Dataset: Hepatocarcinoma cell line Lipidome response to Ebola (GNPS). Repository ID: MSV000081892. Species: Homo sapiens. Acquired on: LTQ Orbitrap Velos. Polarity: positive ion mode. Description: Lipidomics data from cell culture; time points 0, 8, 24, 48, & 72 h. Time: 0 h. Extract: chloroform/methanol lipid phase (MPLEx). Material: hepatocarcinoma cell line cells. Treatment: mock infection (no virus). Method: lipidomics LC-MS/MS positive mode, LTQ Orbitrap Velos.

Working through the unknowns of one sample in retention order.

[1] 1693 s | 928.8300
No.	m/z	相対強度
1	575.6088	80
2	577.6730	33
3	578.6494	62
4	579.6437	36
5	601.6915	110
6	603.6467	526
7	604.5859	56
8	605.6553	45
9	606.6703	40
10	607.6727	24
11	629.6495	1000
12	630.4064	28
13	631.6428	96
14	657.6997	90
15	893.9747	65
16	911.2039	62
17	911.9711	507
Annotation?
Tentative composition C59H110NO6+.

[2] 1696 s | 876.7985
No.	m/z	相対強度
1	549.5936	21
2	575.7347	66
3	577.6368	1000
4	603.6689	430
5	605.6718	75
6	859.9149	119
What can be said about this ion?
Composition C55H106NO6+; not identified further. A better scan would help confirm this.

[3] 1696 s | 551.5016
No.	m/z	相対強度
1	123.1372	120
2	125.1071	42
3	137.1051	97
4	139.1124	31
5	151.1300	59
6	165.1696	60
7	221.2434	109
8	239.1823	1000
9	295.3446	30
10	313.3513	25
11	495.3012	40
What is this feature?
Composition C35H67O4+; not identified further. A better scan would help confirm this.

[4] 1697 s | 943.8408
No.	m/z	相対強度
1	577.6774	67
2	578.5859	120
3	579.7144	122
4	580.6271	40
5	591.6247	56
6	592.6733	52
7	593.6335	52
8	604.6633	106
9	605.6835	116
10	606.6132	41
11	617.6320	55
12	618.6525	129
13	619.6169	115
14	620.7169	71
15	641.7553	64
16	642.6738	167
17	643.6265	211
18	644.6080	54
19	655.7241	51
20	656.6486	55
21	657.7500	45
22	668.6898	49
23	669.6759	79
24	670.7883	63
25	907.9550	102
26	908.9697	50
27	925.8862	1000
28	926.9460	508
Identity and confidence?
Tentative composition C59H111N2O6+. Another ion of the same compound would help confirm this. Much of the strong signal is not assigned to this ion.

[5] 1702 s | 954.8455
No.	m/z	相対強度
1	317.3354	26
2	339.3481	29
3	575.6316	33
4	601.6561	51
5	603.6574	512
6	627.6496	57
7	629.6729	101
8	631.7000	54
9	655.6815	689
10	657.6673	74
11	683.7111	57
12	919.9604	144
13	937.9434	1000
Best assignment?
Composition C61H112NO6+; not identified further. A better scan would help confirm this.

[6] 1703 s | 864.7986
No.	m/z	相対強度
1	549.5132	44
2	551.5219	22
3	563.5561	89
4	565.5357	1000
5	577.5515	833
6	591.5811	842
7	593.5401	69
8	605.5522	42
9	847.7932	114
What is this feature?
Tentative composition C54H106NO6+. A better scan would help confirm this.

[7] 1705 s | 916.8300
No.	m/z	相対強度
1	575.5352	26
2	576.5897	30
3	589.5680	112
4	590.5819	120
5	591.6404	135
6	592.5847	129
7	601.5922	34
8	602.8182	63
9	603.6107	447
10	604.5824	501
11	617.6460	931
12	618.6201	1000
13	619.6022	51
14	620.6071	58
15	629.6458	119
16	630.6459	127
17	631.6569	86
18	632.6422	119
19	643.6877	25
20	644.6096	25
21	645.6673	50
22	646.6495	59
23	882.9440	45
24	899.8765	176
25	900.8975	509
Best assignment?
Composition C58H110NO6+; not identified further.

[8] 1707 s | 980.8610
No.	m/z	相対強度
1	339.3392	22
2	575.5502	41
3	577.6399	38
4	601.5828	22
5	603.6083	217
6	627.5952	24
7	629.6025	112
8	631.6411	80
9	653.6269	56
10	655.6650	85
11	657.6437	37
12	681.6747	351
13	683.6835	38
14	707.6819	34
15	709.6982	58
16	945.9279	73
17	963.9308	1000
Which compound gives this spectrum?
Tentative composition C63H114NO6+. A better scan would help confirm this. Much of the strong signal is not assigned to this ion.

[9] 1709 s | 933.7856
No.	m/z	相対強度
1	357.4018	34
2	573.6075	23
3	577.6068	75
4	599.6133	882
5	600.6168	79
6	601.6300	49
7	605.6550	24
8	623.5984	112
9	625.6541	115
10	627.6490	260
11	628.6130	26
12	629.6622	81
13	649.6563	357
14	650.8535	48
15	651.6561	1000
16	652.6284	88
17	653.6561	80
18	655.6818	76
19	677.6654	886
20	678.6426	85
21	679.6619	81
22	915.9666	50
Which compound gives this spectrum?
Tentative composition C59H106NaO6+. A better scan would help confirm this.

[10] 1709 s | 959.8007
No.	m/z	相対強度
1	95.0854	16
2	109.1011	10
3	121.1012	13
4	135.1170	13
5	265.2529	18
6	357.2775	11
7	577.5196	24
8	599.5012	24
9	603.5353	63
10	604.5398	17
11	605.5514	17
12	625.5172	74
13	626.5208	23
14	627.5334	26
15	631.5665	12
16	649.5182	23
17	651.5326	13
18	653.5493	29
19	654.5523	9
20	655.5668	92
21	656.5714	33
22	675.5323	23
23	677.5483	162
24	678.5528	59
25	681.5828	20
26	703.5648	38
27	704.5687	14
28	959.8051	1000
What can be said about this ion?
Tentative composition C61H108NaO6+.
Assigned peaks: 959.8051: precursor; 703.5648: C45H76NaO4+; 681.5828: C45H77O4+; 675.5323: C43H72NaO4+; 655.5668: C43H75O4+; 631.5665: C41H75O4+; 605.5514: C39H73O4+; 603.5353: C39H71O4+; 577.5196: C37H69O4+; 265.2529: C18H33O+; 135.1170: C10H15+; 121.1012: C9H13+; 109.1011: C8H13+; 95.0854: C7H11+

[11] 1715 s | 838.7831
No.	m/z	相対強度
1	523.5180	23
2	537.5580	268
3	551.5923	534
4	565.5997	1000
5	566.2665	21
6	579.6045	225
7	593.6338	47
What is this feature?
Tentative composition C52H104NO6+.

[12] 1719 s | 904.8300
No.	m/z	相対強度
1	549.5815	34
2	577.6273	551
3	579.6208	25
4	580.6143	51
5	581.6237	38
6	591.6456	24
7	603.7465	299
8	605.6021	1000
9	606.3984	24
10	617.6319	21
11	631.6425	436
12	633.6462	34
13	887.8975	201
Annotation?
Tentative composition C57H110NO6+.

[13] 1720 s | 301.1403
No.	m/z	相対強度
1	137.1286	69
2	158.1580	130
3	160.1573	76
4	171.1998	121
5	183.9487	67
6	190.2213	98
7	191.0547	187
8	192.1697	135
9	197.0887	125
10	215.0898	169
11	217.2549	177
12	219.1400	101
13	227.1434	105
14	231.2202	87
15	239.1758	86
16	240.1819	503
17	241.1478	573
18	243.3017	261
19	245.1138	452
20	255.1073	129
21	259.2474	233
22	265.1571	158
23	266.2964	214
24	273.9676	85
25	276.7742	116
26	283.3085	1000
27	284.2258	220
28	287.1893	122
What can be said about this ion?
Tentative composition C16H22NaO4+. Much of the strong signal is not assigned to this ion.

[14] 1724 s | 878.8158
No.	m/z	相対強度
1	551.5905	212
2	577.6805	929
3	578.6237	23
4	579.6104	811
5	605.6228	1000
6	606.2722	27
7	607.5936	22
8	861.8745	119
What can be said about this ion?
Ion C55H108NO6+, likely [M+NH4]+ of C55H104O6; structure open.

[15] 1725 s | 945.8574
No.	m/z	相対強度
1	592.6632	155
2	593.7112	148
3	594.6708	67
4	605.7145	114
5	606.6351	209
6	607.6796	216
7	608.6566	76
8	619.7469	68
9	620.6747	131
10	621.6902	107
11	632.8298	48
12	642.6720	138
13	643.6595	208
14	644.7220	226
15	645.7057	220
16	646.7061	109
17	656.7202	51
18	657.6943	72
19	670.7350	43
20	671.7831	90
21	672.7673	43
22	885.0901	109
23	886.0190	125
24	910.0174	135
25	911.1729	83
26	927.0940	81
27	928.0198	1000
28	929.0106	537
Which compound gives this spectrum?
Tentative composition C59H113N2O6+. Another ion of the same compound would help confirm this.

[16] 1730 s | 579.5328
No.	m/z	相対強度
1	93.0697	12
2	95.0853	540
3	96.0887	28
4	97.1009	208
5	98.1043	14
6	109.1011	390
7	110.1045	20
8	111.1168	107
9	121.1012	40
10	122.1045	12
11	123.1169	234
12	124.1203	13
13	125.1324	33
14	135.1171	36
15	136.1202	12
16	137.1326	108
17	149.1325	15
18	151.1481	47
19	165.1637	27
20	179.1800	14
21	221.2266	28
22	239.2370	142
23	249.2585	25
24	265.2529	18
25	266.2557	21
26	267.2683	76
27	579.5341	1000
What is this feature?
Tentative composition C37H71O4+.
Assigned peaks: 579.5341: precursor; 267.2683: C18H35O+; 249.2585: C18H33+; 239.2370: C16H31O+; 221.2266: C16H29+; 165.1637: C12H21+; 151.1481: C11H19+; 137.1326: C10H17+; 135.1171: C10H15+; 125.1324: C9H17+; 123.1169: C9H15+; 121.1012: C9H13+; 111.1168: C8H15+; 109.1011: C8H13+; 97.1009: C7H13+; 95.0853: C7H11+

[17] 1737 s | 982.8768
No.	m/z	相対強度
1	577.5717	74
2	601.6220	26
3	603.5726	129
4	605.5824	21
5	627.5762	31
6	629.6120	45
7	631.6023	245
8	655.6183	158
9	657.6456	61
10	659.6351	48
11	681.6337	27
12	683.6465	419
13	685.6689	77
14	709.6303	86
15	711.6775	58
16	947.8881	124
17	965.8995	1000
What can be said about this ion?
Tentative composition C63H116NO6+. A better scan would help confirm this. Much of the strong signal is not assigned to this ion.

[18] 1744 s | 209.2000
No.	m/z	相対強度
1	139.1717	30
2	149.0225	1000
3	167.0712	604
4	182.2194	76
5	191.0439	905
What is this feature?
Likely siloxane background ion. A better scan would help confirm this.

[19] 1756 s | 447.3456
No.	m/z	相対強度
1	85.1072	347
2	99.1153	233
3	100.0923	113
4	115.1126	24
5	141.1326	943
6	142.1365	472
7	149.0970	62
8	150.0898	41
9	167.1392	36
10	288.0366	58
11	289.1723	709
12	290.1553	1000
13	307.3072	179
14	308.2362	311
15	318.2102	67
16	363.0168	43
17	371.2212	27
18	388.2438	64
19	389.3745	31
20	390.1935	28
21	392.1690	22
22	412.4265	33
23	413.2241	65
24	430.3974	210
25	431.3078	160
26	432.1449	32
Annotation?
Tentative composition C28H47O4+. Much of the strong signal is not assigned to this ion.
